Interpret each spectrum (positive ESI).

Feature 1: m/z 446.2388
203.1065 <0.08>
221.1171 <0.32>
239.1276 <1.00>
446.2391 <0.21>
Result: Ranked ion formulas (unconfirmed): C21H36NO9+ (score 0.87, explains 100%). If right, neutral C21H32O9, [M+NH4]+. Assuming C21H36NO9+: peaks explained: 239.1276 C13H19O4+, 221.1171 C13H17O3+, 203.1065 C13H15O2+. RT = 262 s

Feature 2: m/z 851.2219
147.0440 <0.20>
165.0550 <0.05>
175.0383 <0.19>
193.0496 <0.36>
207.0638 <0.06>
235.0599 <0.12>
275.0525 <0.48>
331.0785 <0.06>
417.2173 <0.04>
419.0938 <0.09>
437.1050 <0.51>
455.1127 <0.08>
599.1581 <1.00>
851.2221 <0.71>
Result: Ion formula probably C36H44NaO22+. Estimated probability 0.87. RT = 265 s.
Annotated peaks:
147.0440 = C9H7O2+
165.0550 = C9H9O3+
175.0383 = C10H7O3+
193.0496 = C10H9O4+
207.0638 = C9H12NaO4+
235.0599 = C12H11O5+
275.0525 = C12H12NaO6+
331.0785 = C15H16NaO7+
417.2173 = C29H30NaO+
437.1050 = C18H22NaO11+
851.2221 = C36H44NaO22+ (precursor)

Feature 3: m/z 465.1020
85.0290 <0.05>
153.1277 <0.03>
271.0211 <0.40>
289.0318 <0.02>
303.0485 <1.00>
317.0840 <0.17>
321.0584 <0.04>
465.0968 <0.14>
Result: Ion formula C21H21O12+; adduct and structure open. This scan alone may not settle the call. RT = 274 s

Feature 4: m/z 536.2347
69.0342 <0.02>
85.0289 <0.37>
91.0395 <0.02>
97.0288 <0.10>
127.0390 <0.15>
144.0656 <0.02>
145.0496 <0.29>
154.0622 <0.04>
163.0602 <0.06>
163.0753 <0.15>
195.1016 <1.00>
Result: Tentatively C=CCc1cc(OC)c(OC2OC(COC3OC(CO)C(O)C(O)C3O)C(O)C(O)C2O)c(OC)c1 or a related isomer (C23H34O13, [M+NH4]+). Estimated probability 0.52. RT = 275 s.
Chance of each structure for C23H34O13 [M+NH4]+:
23% C=CCc1cc(OC)c(OC2OC(COC3OC(CO)C(O)C(O)C3O)C(O)C(O)C2O)c(OC)c1
77% other
Annotated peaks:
85.0289 = C4H5O2+
97.0288 = C5H5O2+
127.0390 = C6H7O3+
145.0496 = C6H9O4+
163.0602 = C6H11O5+
163.0753 = C10H11O2+
195.1016 = C11H15O3+

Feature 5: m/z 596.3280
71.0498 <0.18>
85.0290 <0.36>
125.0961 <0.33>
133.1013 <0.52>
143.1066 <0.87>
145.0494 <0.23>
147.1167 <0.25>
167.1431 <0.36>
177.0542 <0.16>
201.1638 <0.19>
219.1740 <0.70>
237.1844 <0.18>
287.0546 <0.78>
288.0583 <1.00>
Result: Likely formula C27H46O13 ([M+NH4]+, ion C27H50NO13+). Estimated probability 0.97. RT = 276 s.
Annotated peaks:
71.0498 = C4H7O+
85.0290 = C4H5O2+
125.0961 = C8H13O+
133.1013 = C10H13+
143.1066 = C8H15O2+
145.0494 = C6H9O4+
147.1167 = C11H15+
167.1431 = C11H19O+
177.0542 = C10H9O3+
201.1638 = C15H21+
219.1740 = C15H23O+
237.1844 = C15H25O2+
287.0546 = C15H11O6+

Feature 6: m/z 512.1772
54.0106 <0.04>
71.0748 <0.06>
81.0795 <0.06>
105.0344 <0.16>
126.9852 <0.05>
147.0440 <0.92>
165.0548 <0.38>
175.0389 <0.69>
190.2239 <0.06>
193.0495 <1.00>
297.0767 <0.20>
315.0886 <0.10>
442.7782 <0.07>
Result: Tentatively O=C(O)C1=COC(OC2OC(CO)C(O)C(O)C2O)C2C(COC(=O)c3ccccc3)=CCC12O or a related isomer (C23H26O12, [M+NH4]+). Class: Prenol lipids. Estimated probability 0.51. RT = 286 s.
Chance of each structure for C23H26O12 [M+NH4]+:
20% O=C(O)C1=COC(OC2OC(CO)C(O)C(O)C2O)C2C(COC(=O)c3ccccc3)=CCC12O
18% O=C(O)C1=COC(OC2OC(CO)C(O)C(O)C2O)C2C(COC(=O)c3ccccc3)=CC(O)C12
62% other
Annotated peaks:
105.0344 = C7H5O+
147.0440 = C9H7O2+
165.0548 = C9H9O3+
175.0389 = C10H7O3+
193.0495 = C10H9O4+
315.0886 = C20H13NO3+•

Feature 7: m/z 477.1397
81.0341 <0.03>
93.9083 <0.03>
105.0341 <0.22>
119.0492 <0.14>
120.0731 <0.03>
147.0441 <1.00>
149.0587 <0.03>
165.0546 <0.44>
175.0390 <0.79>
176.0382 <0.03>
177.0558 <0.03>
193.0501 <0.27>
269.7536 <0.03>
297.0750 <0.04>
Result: Tentatively O=C1OC2C=C(COC(=O)c3ccccc3)C3C(OC4OC(CO)C(O)C(O)C4O)OC=C1C23 or a related isomer (C23H24O11, [M+H]+). Class: Prenol lipids. Estimated probability 0.51. RT = 286 s.
Chance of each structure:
35% O=C1OC2C=C(COC(=O)c3ccccc3)C3C(OC4OC(CO)C(O)C(O)C4O)OC=C1C23 as [M+H]+
8% O=C(O)C1=COC(OC2OC(CO)C(O)C(O)C2O)C2C(COC(=O)c3ccccc3)=CC(O)C12 as [M+H-H2O]+
6% O=C(O)C1=COC(OC2OC(CO)C(O)C(O)C2O)C2C(COC(=O)c3ccccc3)=CCC12O as [M+H-H2O]+
51% other
Annotated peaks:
105.0341 = C7H5O+
119.0492 = C8H7O+
147.0441 = C9H7O2+
165.0546 = C9H9O3+
175.0390 = C10H7O3+
193.0501 = C10H9O4+

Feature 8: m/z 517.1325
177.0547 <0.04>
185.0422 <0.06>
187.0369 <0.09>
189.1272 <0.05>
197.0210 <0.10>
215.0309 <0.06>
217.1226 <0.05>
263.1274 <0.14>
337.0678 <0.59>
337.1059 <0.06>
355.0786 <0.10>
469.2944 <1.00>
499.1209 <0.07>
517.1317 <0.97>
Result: Ion formula probably C23H26NaO12+. RT = 286 s

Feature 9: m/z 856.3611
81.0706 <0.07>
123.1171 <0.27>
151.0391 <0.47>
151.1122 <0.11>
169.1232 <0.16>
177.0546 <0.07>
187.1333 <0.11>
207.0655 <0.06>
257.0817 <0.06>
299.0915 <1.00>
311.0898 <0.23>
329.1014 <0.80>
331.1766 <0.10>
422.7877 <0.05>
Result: Fragments with one fitting formula: 169.1232 C10H17O2+, 151.1122 C10H15O+, 123.1171 C9H15+, 81.0706 C6H9+. RT = 287 s

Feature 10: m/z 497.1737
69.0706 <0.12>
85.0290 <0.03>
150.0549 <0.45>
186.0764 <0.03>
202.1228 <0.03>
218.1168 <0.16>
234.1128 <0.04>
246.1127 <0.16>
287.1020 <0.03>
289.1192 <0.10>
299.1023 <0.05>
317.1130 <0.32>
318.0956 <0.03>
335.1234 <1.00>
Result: Likely formula C22H28N2O11 ([M+H]+, ion C22H29N2O11+). Estimated probability 0.72. RT = 287 s.
Annotated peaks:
69.0706 = C5H9+
150.0549 = C8H8NO2+
218.1168 = C13H16NO2+
246.1127 = C14H16NO3+
289.1192 = C15H17N2O4+
299.1023 = C16H15N2O4+
317.1130 = C16H17N2O5+
335.1234 = C16H19N2O6+

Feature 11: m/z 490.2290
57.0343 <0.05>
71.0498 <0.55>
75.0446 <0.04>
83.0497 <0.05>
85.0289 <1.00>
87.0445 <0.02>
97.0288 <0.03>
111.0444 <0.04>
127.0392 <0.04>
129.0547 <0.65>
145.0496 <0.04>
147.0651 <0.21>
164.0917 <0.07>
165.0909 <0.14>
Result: Tentatively Eugenol rutinoside, C=CCc1ccc(OC2OC(COC3OC(C)C(O)C(O)C3O)C(O)C(O)C2O)c(OC)c1 or a related isomer (C22H32O11, [M+NH4]+). Estimated probability 0.52. RT = 289 s.
Chance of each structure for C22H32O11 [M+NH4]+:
35% Eugenol rutinoside, C=CCc1ccc(OC2OC(COC3OC(C)C(O)C(O)C3O)C(O)C(O)C2O)c(OC)c1
65% other
Annotated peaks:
57.0343 = C3H5O+
71.0498 = C4H7O+
83.0497 = C5H7O+
85.0289 = C4H5O2+
111.0444 = C6H7O2+
127.0392 = C6H7O3+
129.0547 = C6H9O3+
145.0496 = C6H9O4+
147.0651 = C6H11O4+
164.0917 = C6H14NO4+
165.0909 = C10H13O2+

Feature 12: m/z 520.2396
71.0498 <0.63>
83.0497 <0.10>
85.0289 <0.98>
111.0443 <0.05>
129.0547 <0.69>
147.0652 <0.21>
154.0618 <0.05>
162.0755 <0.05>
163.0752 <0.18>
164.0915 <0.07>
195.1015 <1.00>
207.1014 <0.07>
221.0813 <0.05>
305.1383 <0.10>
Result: Tentatively C=CCc1cc(OC)c(OC2OC(COC3OC(C)C(O)C(O)C3O)C(O)C(O)C2O)c(OC)c1 or a related isomer (C23H34O12, [M+NH4]+). Class: Organooxygen compounds. Estimated probability 0.52. RT = 289 s.
Chance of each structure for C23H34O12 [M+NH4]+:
38% C=CCc1cc(OC)c(OC2OC(COC3OC(C)C(O)C(O)C3O)C(O)C(O)C2O)c(OC)c1
62% other
Annotated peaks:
71.0498 = C4H7O+
83.0497 = C5H7O+
85.0289 = C4H5O2+
111.0443 = C6H7O2+
129.0547 = C6H9O3+
147.0652 = C6H11O4+
162.0755 = C6H12NO4+
163.0752 = C10H11O2+
164.0915 = C6H14NO4+
195.1015 = C11H15O3+
207.1014 = C12H15O3+
221.0813 = C12H13O4+

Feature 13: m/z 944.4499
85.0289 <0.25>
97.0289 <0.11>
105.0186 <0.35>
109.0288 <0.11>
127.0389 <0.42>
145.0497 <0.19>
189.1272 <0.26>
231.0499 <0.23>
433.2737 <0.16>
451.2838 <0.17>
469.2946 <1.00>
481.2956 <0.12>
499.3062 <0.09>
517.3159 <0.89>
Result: Ion formula probably C45H70NO20+. Estimated probability 0.51. RT = 291 s.
Annotated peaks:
85.0289 = C4H5O2+
97.0289 = C5H5O2+
105.0186 = C3H5O4+
109.0288 = C6H5O2+
127.0389 = C6H7O3+
145.0497 = C6H9O4+
189.1272 = C13H17O+
231.0499 = C9H11O7+
433.2737 = C29H37O3+
451.2838 = C29H39O4+
469.2946 = C29H41O5+
481.2956 = C30H41O5+
499.3062 = C30H43O6+
517.3159 = C30H45O7+

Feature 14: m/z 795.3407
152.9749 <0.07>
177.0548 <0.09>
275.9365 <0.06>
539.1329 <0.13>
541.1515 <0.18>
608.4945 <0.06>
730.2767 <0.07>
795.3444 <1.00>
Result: Ion formula C37H56NaO17+; adduct and structure open. This ion alone may not settle the call. RT = 298 s

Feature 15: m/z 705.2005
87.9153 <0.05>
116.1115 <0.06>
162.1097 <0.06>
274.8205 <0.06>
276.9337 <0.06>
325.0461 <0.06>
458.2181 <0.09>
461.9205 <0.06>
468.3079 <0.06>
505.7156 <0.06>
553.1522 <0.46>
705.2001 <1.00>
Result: Ion formula probably C31H38NaO17+. This scan alone may not settle the call. RT = 302 s

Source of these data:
Species: Pentas
Mass spectrometer: Orbitrap Fusion
Run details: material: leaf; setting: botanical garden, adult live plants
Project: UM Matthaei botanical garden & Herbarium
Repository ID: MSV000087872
